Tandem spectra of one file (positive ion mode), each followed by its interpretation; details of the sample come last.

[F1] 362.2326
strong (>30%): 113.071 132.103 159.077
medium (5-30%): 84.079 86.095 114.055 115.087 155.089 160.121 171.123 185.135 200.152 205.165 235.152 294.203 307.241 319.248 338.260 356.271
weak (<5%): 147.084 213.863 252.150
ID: Low-mass fragments fit 159.077 C6H11N2O3+, 115.087 C5H11N2O+, 114.055 C5H8NO2+, 113.071 C5H9N2O+. Observed at 4.9 min.

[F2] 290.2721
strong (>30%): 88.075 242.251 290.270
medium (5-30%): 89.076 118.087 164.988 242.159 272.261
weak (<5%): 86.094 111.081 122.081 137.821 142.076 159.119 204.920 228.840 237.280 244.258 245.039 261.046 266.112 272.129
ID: Low-mass fragments fit 88.075 C4H10NO+. Observed at 4.9 min.

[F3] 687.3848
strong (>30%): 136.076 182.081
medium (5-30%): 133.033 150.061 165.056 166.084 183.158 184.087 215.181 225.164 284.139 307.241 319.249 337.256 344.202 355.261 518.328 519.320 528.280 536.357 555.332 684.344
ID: Fragment formulas: 182.081 C9H12NO3+, 136.076 C8H10NO+. Ion formula probably C37H55N2O10+. Estimated probability 0.59. Observed at 4.9 min.

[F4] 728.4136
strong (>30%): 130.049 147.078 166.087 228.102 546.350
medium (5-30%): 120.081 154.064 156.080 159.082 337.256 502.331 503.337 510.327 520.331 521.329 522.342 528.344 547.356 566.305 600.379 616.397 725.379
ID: Low-mass fragments fit 120.081 C8H10N+. Observed at 4.9 min.

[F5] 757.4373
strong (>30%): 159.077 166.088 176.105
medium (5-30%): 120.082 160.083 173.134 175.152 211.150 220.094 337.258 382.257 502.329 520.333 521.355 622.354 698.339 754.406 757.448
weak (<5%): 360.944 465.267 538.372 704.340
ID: Low-mass fragments fit 173.134 C13H17+, 159.077 C6H11N2O3+, 120.082 C8H10N+. Observed at 5.0 min.

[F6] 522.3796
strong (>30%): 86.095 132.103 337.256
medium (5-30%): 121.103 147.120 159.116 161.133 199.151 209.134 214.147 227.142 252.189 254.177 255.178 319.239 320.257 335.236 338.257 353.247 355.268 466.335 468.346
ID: Assigned ions: 161.133 C12H17+, 132.103 C6H14NO2+. C30H52NO6+; most likely C30H51NO6 as [M+H]+. No structure assigned. Observed at 5.0 min.

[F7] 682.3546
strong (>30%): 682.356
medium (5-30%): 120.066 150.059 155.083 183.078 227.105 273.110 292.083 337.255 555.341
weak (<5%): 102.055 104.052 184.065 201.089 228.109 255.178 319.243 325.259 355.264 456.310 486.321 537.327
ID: Ion formula probably C36H53NNaO10+. Another ion of the same compound would help confirm this. Estimated probability 0.72. Observed at 5.0 min.

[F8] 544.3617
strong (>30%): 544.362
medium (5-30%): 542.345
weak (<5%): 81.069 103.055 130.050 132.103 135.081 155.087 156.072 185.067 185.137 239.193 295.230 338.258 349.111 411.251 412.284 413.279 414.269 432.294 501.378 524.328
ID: Ion formula probably C30H51NNaO6+. A better scan would help confirm this. Observed at 5.0 min.

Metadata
MS platform: maXis
Material: synthetic conjugated bile acid mixture (bile acids CA, CDCA, DCA, HDCA, UDCA, muricholic acids with amino acids)
Method: maXis Q-ToF LC-MS/MS
Run type: standard
Title: Synthetic Conjugated Bile Acid Mixtures qtof
